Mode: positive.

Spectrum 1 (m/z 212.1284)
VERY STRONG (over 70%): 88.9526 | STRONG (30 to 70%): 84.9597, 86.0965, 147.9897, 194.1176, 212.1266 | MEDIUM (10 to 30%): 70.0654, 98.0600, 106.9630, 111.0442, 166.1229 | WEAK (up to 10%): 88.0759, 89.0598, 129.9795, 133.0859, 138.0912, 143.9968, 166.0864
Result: Tentative composition C11H18NO3+. RT = 412 s

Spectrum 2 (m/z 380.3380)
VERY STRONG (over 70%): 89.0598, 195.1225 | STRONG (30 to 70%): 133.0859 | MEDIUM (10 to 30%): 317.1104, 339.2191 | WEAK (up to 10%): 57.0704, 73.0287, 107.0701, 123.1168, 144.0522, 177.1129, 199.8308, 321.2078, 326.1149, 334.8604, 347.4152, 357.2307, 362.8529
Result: [M+NH4]+ of C20H42O5; a weak lead is 3,6,9,12-Tetraoxatetracosan-1-ol, CCCCCCCCCCCCOCCOCCOCCOCCO or something close to it. Likely class: Organooxygen compounds. RT = 413 s.
Annotated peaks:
  57.0704 C4H9+
  73.0287 C3H5O2+
  107.0701 C4H11O3+
  123.1168 C9H15+
  195.1225 C8H19O5+
Candidates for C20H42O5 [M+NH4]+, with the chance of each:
  3,6,9,12-Tetraoxatetracosan-1-ol, CCCCCCCCCCCCOCCOCCOCCOCCO 0.66
  2-[2-[2-(2-dodecan-2-yloxyethoxy)ethoxy]ethoxy]ethanol, CCCCCCCCCCC(C)OCCOCCOCCOCCO 0.09
  2-[2-[2-(2-dodecan-3-yloxyethoxy)ethoxy]ethoxy]ethanol, CCCCCCCCCC(CC)OCCOCCOCCOCCO 0.06
  none of these 0.19

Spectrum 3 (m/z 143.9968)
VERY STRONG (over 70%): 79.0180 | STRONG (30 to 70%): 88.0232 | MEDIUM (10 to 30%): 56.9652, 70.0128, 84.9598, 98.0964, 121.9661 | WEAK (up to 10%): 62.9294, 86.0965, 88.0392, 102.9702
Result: Likely inorganic or metal-containing ion. This scan alone may not settle the call. RT = 413 s

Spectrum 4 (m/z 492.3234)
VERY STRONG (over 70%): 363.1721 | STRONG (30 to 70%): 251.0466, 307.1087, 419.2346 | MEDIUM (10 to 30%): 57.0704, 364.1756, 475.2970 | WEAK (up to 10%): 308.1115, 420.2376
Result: Tentatively bis(2,4-ditert-butylphenyl) hydrogen phosphate, CC(C)(C)c1ccc(OP(=O)(O)Oc2ccc(C(C)(C)C)cc2C(C)(C)C)c(C(C)(C)C)c1 (C28H43O4P, [M+NH4]+). Likely class: Organic phosphoric acids and derivatives. RT = 413 s.
Annotated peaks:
  57.0704 C4H9+
  251.0466 C12H12O4P+
  307.1087 C16H20O4P+
  363.1721 C20H28O4P+
  419.2346 C24H36O4P+ (C4H11N lost)
  475.2970 C28H44O4P+ (NH3 lost)
Candidates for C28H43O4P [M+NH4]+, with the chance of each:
  bis(2,4-ditert-butylphenyl) hydrogen phosphate, CC(C)(C)c1ccc(OP(=O)(O)Oc2ccc(C(C)(C)C)cc2C(C)(C)C)c(C(C)(C)C)c1 0.64
  bis(2,6-ditert-butylphenyl) hydrogen phosphate, CC(C)(C)c1cccc(C(C)(C)C)c1OP(=O)(O)Oc1c(C(C)(C)C)cccc1C(C)(C)C 0.04
  bis(3,5-ditert-butylphenyl) hydrogen phosphate, CC(C)(C)c1cc(OP(=O)(O)Oc2cc(C(C)(C)C)cc(C(C)(C)C)c2)cc(C(C)(C)C)c1 0.03
  none of these 0.29

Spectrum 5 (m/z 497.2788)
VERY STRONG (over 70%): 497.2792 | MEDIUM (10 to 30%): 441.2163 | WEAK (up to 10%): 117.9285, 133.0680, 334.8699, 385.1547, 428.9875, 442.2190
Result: Tentatively bis(2,4-ditert-butylphenyl) hydrogen phosphate, CC(C)(C)c1ccc(OP(=O)(O)Oc2ccc(C(C)(C)C)cc2C(C)(C)C)c(C(C)(C)C)c1 (C28H43O4P, [M+Na]+). Likely class: Organic phosphoric acids and derivatives. Another ion of the same compound would help confirm this. RT = 414 s.
Annotated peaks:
  385.1547 C20H27NaO4P+
  441.2163 C24H35NaO4P+ (C4H8 lost)
  497.2792 C28H43NaO4P+ precursor

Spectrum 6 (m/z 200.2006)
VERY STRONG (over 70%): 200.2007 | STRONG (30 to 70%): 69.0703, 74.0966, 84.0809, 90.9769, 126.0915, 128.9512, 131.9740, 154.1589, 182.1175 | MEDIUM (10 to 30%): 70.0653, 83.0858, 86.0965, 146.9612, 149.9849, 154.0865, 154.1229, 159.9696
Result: Tentative composition C12H26NO+. RT = 414 s

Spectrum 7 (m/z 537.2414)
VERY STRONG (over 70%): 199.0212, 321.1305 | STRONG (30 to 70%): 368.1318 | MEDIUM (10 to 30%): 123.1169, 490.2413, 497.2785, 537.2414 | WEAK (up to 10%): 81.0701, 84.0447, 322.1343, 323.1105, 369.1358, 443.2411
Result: Fragments with one fitting formula: 123.1169 C9H15+, 81.0701 C6H9+. RT = 415 s

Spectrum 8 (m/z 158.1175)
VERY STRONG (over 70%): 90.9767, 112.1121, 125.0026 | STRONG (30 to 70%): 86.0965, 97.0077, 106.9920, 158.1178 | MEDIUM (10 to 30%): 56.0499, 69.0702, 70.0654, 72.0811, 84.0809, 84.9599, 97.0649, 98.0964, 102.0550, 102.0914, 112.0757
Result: C8H16NO2+; most likely C8H15NO2 as [M+H]+. No structure assigned. RT = 415 s.
Annotated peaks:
  56.0499 C3H6N+
  69.0702 C5H9+ (C3H7NO2 lost)
  70.0654 C4H8N+ (C4H8O2 lost)
  72.0811 C4H10N+ (C4H6O2 lost)
  84.0809 C5H10N+ (C3H6O2 lost)
  86.0965 C5H12N+ (C3H4O2 lost)
  97.0649 C6H9O+ (C2H7NO lost)
  98.0964 C6H12N+ (C2H4O2 lost)
  102.0550 C4H8NO2+ (C4H8 lost)
  102.0914 C5H12NO+ (C3H4O lost)
  112.0757 C6H10NO+ (C2H6O lost)
  112.1121 C7H14N+ (CH2O2 lost)
  158.1178 C8H16NO2+ precursor

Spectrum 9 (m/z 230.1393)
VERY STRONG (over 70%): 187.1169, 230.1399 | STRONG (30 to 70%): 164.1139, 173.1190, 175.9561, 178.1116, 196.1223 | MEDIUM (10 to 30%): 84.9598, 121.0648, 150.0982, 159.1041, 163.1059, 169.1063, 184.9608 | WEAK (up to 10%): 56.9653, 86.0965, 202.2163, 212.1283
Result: Tentative composition C11H20NO4+. This scan alone may not settle the call. Much of the strong signal is not assigned to this ion. RT = 416 s

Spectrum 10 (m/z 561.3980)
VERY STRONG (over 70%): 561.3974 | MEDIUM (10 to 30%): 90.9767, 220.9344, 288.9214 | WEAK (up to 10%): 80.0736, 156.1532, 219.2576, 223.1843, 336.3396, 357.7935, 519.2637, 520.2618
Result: Composition C28H58NaO9+; not identified further. Another ion of the same compound would help confirm this. RT = 416 s

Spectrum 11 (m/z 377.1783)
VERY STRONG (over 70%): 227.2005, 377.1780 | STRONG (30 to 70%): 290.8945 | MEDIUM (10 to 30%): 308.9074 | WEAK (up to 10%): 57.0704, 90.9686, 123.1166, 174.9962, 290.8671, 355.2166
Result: Tentative composition C15H30NaO9+. Another ion of the same compound would help confirm this. RT = 417 s.
Annotated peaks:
  57.0704 C4H9+
  123.1166 C9H15+
  377.1780 C15H30NaO9+ precursor

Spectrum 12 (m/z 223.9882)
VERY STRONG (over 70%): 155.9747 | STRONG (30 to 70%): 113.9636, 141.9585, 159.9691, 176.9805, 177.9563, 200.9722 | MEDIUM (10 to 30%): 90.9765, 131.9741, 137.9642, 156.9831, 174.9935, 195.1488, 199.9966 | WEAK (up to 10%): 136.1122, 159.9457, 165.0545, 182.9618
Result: Likely inorganic or metal-containing ion. RT = 418 s

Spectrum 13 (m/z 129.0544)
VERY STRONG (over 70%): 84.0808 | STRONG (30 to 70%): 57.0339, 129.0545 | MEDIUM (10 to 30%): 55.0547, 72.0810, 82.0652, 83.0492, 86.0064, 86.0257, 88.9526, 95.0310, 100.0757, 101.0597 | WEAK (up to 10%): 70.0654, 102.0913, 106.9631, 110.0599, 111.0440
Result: Mass differences fit CO to 101.0597, CH2O2 to 83.0492, C2H2O3 to 55.0547. Fragments with one fitting formula: 111.0440 C6H7O2+, 101.0597 C5H9O2+, 83.0492 C5H7O+, 57.0339 C3H5O+, 55.0547 C4H7+. RT = 419 s

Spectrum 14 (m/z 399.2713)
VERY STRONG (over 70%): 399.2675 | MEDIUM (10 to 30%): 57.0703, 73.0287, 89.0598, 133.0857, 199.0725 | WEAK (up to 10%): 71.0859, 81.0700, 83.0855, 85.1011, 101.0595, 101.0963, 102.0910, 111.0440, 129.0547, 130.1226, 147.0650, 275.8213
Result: Fragments with one fitting formula: 130.1226 C7H16NO+, 129.0547 C6H9O3+, 111.0440 C6H7O2+, 101.0963 C6H13O+, 89.0598 C4H9O2+, 85.1011 C6H13+, 83.0855 C6H11+, 81.0700 C6H9+, 73.0287 C3H5O2+, 71.0859 C5H11+, 57.0703 C4H9+. Often a marker: 89.0598 (polyethylene glycol unit); isomers are possible. RT = 419 s

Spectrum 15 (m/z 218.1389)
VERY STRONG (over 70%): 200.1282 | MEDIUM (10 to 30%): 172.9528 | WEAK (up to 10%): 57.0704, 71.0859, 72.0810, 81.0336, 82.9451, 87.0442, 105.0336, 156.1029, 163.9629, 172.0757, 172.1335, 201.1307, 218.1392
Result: Tentative composition C10H20NO4+. RT = 419 s.
Annotated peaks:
  57.0704 C4H9+
  72.0810 C4H10N+
  87.0442 C4H7O2+
  105.0336 C7H5O+
  200.1282 C10H18NO3+ (H2O lost)
  218.1392 C10H20NO4+ precursor

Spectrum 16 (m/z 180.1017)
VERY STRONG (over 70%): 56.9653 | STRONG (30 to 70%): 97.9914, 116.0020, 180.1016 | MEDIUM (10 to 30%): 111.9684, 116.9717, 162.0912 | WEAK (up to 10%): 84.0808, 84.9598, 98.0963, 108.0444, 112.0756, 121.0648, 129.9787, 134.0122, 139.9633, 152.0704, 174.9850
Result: C10H14NO2+; most likely C10H13NO2 as [M+H]+. No structure assigned. Much of the strong signal is not assigned to this ion. RT = 420 s

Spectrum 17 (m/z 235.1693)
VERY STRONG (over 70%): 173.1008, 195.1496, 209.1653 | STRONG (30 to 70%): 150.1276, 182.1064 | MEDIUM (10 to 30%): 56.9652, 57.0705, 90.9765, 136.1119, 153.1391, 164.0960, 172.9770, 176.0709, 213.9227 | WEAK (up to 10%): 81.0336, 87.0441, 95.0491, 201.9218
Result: Tentative composition C15H23O2+. Possibly formed in the source. Much of the strong signal is not assigned to this ion. RT = 420 s

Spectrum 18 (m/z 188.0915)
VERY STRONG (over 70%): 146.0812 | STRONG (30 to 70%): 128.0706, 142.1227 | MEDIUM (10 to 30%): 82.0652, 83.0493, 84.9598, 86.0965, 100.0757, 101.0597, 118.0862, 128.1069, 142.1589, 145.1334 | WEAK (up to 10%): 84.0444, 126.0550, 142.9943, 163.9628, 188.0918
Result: C8H14NO4+; most likely C8H13NO4 as [M+H]+. No structure assigned. RT = 420 s.
Annotated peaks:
  82.0652 C5H8N+
  83.0493 C5H7O+
  84.0444 C4H6NO+
  86.0965 C5H12N+
  100.0757 C5H10NO+ (C3H4O3 lost)
  101.0597 C5H9O2+ (C3H5NO2 lost)
  118.0862 C5H12NO2+ (C3H2O2 lost)
  126.0550 C6H8NO2+ (C2H6O2 lost)
  128.0706 C6H10NO2+ (C2H4O2 lost)
  146.0812 C6H12NO3+ (C2H2O lost)
  188.0918 C8H14NO4+ precursor

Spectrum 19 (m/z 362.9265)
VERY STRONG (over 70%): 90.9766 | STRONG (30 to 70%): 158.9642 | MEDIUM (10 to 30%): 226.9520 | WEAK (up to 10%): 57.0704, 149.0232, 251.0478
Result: Reads as salt cluster ion (C5H5O10Na6+). RT = 421 s

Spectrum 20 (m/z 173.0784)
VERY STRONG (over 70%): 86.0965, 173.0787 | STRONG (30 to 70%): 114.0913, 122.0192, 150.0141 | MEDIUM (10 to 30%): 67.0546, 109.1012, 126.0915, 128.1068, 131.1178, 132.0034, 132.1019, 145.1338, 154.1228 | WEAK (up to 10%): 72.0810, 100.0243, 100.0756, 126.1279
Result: Unknown. RT = 421 s

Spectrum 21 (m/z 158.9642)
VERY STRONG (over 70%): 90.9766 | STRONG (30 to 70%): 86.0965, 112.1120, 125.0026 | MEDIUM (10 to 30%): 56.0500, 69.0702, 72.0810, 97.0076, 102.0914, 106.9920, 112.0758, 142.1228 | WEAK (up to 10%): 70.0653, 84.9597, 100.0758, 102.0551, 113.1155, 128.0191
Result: Unassigned. RT = 421 s

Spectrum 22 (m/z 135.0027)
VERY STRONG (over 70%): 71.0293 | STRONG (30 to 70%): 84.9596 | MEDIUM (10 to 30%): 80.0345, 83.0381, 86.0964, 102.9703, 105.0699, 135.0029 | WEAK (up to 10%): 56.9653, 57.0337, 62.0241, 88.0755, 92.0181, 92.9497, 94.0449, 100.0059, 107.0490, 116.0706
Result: No confident match or formula. RT = 422 s

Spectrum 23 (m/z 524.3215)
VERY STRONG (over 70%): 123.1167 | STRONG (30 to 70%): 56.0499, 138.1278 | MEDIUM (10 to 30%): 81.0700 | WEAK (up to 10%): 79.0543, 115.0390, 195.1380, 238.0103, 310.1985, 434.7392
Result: Tentative composition C28H46NO8+. RT = 422 s.
Annotated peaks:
  56.0499 C3H6N+
  79.0543 C6H7+
  81.0700 C6H9+
  115.0390 C5H7O3+
  123.1167 C9H15+
  138.1278 C9H16N+
  195.1380 C12H19O2+

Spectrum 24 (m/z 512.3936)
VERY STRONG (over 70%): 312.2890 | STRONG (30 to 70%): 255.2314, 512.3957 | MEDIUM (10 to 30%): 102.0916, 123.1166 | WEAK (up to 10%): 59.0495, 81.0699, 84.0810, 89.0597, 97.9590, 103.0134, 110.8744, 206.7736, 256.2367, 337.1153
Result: C29H54NO6+; most likely C29H53NO6 as [M+H]+. No structure assigned. RT = 423 s.
Annotated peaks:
  59.0495 C3H7O+
  81.0699 C6H9+
  84.0810 C5H10N+
  102.0916 C5H12NO+
  123.1166 C9H15+
  255.2314 C16H31O2+
  312.2890 C19H38NO2+
  512.3957 C29H54NO6+ precursor
Candidates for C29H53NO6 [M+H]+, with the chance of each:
  CCCCCCCCCCCCCC(=O)OCCN1C(C)(C)CC(OC(=O)CCC(=O)O)CC1(C)C (in silico) 0.17
  none of these 0.83

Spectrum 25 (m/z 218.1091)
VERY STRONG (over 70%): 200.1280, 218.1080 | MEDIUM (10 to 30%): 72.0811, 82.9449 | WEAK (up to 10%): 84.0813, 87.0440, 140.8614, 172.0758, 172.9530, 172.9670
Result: Not annotated. RT = 423 s

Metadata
Acquired on: Q Exactive
Study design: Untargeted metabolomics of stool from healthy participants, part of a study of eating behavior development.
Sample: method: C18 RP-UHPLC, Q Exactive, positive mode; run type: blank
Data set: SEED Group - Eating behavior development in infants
Keywords: Metabolomics
